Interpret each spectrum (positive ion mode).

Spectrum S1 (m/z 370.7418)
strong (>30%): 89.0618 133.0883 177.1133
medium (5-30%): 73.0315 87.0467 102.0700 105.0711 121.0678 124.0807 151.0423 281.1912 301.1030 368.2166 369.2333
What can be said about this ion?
Fragments with one fitting formula: 89.0618 C4H9O2+. Commonly read as 89.0618 (polyethylene glycol unit), though other structures fit. No confident formula. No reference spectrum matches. RT 3.6 min.

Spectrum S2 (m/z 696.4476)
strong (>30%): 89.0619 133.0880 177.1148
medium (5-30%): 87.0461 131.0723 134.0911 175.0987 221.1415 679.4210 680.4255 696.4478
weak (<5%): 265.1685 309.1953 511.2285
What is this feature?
Mass differences fit NH3 to 679.4210. Fragments with one fitting formula: 87.0461 C4H7O2+. No confident formula. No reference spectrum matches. RT 3.5 min.

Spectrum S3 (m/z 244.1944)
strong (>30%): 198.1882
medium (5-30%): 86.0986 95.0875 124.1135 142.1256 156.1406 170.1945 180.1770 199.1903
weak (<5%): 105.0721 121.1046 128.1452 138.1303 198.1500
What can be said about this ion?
Mass differences fit CH2O2 to 198.1882. Fragments with one fitting formula: 124.1135 C8H14N+, 95.0875 C7H11+. No confident formula. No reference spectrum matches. RT 3.6 min.

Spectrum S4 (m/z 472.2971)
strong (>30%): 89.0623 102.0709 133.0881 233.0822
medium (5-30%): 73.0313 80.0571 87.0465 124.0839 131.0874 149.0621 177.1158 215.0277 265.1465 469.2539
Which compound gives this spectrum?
Best ion formula, uncertain: C24H42NO8+. This scan alone may not settle the call. RT 3.9 min.

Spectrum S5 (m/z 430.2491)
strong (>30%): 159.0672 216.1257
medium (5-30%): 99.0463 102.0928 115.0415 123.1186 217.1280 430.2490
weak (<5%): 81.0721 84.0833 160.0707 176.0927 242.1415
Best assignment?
Likely COC(=O)CCC(=O)OCCN1C(C)(C)CC(OC(=O)CCC(=O)OC)CC1(C)C (C21H35NO8, [M+H]+). Likely class: Carboxylic acids and derivatives. RT 3.4 min.
Candidates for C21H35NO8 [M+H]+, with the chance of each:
  78% COC(=O)CCC(=O)OCCN1C(C)(C)CC(OC(=O)CCC(=O)OC)CC1(C)C
  22% something else

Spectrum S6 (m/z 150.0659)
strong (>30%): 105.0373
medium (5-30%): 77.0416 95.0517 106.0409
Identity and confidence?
C7H8N3O+; most likely C7H7N3O as [M+H]+. No structure assigned. Much of the strong signal is not assigned to this ion. RT 3.7 min.

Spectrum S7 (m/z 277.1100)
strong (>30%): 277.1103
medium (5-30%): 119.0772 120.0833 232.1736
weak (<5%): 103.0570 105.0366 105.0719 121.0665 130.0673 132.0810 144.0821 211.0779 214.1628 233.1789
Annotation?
Best ion formula, uncertain: C15H17O5+. This scan alone may not settle the call. RT 3.9 min.

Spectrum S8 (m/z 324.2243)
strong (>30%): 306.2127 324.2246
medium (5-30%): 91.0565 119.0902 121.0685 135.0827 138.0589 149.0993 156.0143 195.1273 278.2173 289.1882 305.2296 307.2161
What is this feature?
Mass differences fit H2O to 306.2127, H2O + NH3 to 289.1882, CH2O2 to 278.2173. No confident formula. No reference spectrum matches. RT 4.3 min.

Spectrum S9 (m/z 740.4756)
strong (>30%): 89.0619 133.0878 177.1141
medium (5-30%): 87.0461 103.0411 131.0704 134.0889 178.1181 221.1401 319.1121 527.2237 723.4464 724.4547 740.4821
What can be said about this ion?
Mass differences fit NH3 to 723.4464. Tentatively HO-PEG16-OH, OCCOCCOCCOCCOCCOCCOCCOCCOCCOCCOCCOCCOCCOCCOCCOCCO (C32H66O17, [M+NH4]+). Likely class: Organooxygen compounds. RT 3.6 min.
Candidates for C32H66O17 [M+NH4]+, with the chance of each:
  66% HO-PEG16-OH, OCCOCCOCCOCCOCCOCCOCCOCCOCCOCCOCCOCCOCCOCCOCCOCCO
  34% something else

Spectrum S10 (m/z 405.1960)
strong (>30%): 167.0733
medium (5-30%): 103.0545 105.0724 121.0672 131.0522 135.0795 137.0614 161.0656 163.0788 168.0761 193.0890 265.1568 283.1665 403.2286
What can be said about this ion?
Best ion formula, uncertain: C22H29O7+. This scan alone may not settle the call. Much of the strong signal is not assigned to this ion. RT 3.5 min.

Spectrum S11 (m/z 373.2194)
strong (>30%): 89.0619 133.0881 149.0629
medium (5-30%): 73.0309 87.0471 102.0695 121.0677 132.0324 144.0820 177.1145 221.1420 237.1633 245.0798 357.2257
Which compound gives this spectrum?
Best ion formula, uncertain: C19H33O7+. This scan alone may not settle the call. Much of the strong signal is not assigned to this ion. RT 3.6 min.

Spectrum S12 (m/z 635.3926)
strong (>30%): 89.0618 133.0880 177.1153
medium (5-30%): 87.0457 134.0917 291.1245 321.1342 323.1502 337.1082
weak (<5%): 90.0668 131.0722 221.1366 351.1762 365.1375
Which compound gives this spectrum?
Likely HO-PEG14-OH, OCCOCCOCCOCCOCCOCCOCCOCCOCCOCCOCCOCCOCCOCCO (C28H58O15, [M+H]+). Likely class: Organooxygen compounds. RT 3.5 min.
Candidates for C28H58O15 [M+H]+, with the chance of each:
  80% HO-PEG14-OH, OCCOCCOCCOCCOCCOCCOCCOCCOCCOCCOCCOCCOCCOCCO
  20% something else

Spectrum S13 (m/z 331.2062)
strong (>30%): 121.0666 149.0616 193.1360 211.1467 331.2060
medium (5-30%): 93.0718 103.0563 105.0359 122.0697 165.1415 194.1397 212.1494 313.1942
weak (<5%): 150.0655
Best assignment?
C19H27N2O3+; most likely C19H26N2O3 as [M+H]+. No structure assigned. This scan alone may not settle the call. RT 3.4 min.

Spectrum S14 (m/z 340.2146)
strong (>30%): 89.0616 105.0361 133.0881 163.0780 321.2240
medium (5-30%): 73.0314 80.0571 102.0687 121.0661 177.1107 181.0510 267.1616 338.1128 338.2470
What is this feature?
Fragments with one fitting formula: 89.0616 C4H9O2+. Commonly read as 89.0616 (polyethylene glycol unit), though other structures fit. No confident formula. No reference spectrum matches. RT 3.5 min.

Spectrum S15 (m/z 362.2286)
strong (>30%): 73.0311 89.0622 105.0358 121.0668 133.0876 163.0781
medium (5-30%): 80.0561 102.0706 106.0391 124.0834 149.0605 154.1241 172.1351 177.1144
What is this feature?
No confident formula. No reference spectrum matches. RT 3.6 min.

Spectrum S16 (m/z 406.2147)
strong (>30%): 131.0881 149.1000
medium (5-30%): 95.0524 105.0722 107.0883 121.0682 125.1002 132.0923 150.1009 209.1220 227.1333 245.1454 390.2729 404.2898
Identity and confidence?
No confident formula. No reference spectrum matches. RT 4.4 min.

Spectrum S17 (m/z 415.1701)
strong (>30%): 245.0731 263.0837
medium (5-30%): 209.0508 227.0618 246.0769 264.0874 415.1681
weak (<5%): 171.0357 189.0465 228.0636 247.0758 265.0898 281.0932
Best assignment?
Formula candidates: C22H27N2O4S+ 0.33. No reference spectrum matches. RT 3.5 min.

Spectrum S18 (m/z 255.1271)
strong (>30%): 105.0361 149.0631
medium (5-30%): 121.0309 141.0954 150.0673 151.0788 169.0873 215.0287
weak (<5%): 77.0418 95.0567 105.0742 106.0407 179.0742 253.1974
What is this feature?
Formula candidates: C10H23O5S+ 0.09. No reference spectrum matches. RT 4.0 min.

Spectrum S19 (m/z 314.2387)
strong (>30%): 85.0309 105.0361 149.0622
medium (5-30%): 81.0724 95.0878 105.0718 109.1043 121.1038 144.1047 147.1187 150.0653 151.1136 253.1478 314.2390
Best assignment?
Composition C18H33O4+; not identified further. What was isolated is the M+1 isotope of that ion. RT 4.7 min.

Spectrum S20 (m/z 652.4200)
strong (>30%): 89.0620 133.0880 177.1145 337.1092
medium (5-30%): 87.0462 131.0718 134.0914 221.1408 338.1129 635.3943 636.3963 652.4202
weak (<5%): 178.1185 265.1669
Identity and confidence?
Mass differences fit NH3 to 635.3943. Assigned ions: 265.1669 C12H25O6+, 221.1408 C10H21O5+, 133.0880 C6H13O3+, 131.0718 C6H11O3+. Composition C28H62NO15+; not identified further. RT 3.5 min.

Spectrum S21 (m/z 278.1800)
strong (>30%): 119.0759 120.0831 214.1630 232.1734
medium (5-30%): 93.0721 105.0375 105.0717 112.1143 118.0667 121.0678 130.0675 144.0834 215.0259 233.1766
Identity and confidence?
Mass differences fit CH2O2 to 232.1734, CH2O2 + H2O to 214.1630. Formula candidates: C13H28NO3S+ 0.73. If right, neutral C13H27NO3S, [M+H]+. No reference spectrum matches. RT 3.9 min.

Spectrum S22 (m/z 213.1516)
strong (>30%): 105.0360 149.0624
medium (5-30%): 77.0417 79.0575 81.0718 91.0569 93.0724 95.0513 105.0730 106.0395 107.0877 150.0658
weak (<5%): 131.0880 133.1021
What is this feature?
Fragments with one fitting formula: 95.0513 C6H7O+, 81.0718 C6H9+. No confident formula. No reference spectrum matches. RT 4.7 min.

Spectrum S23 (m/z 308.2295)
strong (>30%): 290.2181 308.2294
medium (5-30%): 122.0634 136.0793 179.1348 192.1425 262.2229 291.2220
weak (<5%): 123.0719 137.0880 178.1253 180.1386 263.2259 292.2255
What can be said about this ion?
Mass differences fit H2O to 290.2181, CH2O2 to 262.2229. No confident formula. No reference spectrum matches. RT 4.3 min.

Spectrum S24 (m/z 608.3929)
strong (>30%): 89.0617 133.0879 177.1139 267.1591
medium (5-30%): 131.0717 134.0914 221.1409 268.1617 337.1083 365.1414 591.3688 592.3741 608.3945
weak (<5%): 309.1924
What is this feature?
Mass differences fit NH3 to 591.3688. Assigned ions: 267.1591 C15H23O4+, 133.0879 C6H13O3+. Tentatively HO-PEG13-OH, OCCOCCOCCOCCOCCOCCOCCOCCOCCOCCOCCOCCOCCO (C26H54O14, [M+NH4]+). RT 3.4 min.
Candidates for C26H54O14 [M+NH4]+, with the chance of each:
  62% HO-PEG13-OH, OCCOCCOCCOCCOCCOCCOCCOCCOCCOCCOCCOCCOCCO
  38% something else

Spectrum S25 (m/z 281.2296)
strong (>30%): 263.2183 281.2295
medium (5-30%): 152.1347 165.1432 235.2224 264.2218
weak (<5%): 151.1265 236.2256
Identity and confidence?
Mass differences fit H2O to 263.2183, CH2O2 to 235.2224. No confident formula. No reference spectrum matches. RT 4.1 min.

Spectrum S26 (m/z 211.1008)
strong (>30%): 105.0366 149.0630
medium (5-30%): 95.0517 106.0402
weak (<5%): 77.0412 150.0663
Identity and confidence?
Formula candidates: C8H19O4S+ 0.13. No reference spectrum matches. RT 4.0 min.

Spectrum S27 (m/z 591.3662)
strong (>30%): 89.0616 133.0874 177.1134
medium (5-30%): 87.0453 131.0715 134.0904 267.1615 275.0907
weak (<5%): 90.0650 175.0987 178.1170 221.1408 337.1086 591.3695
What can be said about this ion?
Tentatively HO-PEG13-OH, OCCOCCOCCOCCOCCOCCOCCOCCOCCOCCOCCOCCOCCO (C26H54O14, [M+H]+). Likely class: Organooxygen compounds. This scan alone may not settle the call. RT 3.4 min.
Candidates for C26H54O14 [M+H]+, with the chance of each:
  66% HO-PEG13-OH, OCCOCCOCCOCCOCCOCCOCCOCCOCCOCCOCCOCCOCCO
  34% something else

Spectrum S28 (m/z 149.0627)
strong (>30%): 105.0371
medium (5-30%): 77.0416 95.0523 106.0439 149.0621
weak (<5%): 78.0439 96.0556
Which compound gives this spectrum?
Formula candidates: C6H13O2S+ 0.54. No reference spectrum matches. RT 4.6 min.

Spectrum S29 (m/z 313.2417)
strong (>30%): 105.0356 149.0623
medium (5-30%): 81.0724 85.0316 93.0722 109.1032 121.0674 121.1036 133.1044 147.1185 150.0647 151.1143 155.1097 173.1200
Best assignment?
Best ion formula, uncertain: C18H33O4+. This scan alone may not settle the call. Much of the strong signal is not assigned to this ion. RT 4.7 min.

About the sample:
Source: Homo sapiens
Acquired on: maXis
Preparation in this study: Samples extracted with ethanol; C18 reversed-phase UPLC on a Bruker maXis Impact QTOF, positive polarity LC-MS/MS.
Clinical group: healthy late preterm infant
Material: feces
Method: C18 RP-UPLC maXis Impact positive mode
MassIVE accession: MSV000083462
